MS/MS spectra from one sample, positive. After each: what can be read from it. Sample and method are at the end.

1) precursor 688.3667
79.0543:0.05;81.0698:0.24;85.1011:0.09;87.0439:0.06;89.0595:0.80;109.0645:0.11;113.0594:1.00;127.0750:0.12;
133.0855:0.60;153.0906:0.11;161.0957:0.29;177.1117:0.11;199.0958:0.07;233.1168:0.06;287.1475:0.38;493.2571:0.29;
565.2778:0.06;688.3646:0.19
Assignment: Formula candidates: C37H54NO11+ 0.61. If right, neutral C37H50O11, [M+NH4]+. Assuming C37H54NO11+: main product ions: 493.2571 C30H37O6+, 287.1475 C14H23O6+, 233.1168 C14H17O3+, 199.0958 C10H15O4+, 161.0957 C11H13O+, 153.0906 C9H13O2+, 127.0750 C7H11O2+, 113.0594 C6H9O2+, 109.0645 C7H9O+, 87.0439 C4H7O2+, 85.1011 C6H13+, 81.0698 C6H9+, 79.0543 C6H7+. tR 343 s.

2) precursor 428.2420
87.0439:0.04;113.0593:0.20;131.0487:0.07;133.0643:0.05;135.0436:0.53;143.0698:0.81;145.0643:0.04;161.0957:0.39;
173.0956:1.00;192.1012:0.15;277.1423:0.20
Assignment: Tentative composition C25H34NO5+. tR 341 s.
Peak formulas, by exact mass: 277.1423 C16H21O4+; 192.1012 C11H14NO2+; 173.0956 C12H13O+; 161.0957 C11H13O+; 145.0643 C10H9O+; 143.0698 C7H11O3+; 135.0436 C8H7O2+; 133.0643 C9H9O+; 131.0487 C9H7O+; 113.0593 C6H9O2+; 87.0439 C4H7O2+

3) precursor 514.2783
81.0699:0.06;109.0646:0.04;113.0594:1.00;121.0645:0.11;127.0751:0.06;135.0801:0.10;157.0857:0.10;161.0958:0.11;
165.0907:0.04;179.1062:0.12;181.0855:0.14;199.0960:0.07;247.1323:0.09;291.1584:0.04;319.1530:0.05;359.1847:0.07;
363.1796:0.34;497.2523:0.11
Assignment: [M+NH4]+ of C29H36O7; a weak lead is C=C(C)C(=O)OCCOCCOc1ccc(C(C)(C)c2ccc(OCC(O)C(=O)C(=C)C)cc2)cc1 or something close to it. Likely class: Benzene and substituted derivatives. tR 343 s.
Peak formulas, by exact mass: 497.2523 C29H37O7+; 363.1796 C20H27O6+; 359.1847 C21H27O5+; 319.1530 C18H23O5+; 291.1584 C17H23O4+; 247.1323 C15H19O3+; 199.0960 C10H15O4+; 181.0855 C10H13O3+; 179.1062 C11H15O2+; 165.0907 C10H13O2+; 161.0958 C11H13O+; 157.0857 C8H13O3+; 135.0801 C9H11O+; 127.0751 C7H11O2+; 121.0645 C8H9O+; 113.0594 C6H9O2+; 109.0646 C7H9O+; 81.0699 C6H9+

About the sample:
Species: Homo sapiens
MS platform: Q Exactive
Study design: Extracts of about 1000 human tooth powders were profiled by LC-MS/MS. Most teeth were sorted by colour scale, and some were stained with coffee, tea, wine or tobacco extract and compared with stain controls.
Clinical group: no disease reported
Method: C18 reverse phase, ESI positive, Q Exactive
Extract: methanol-water (1:1)
Material: tooth powder
Study: phase2 1000 teeth
Keywords: Teeth, Stains
Repository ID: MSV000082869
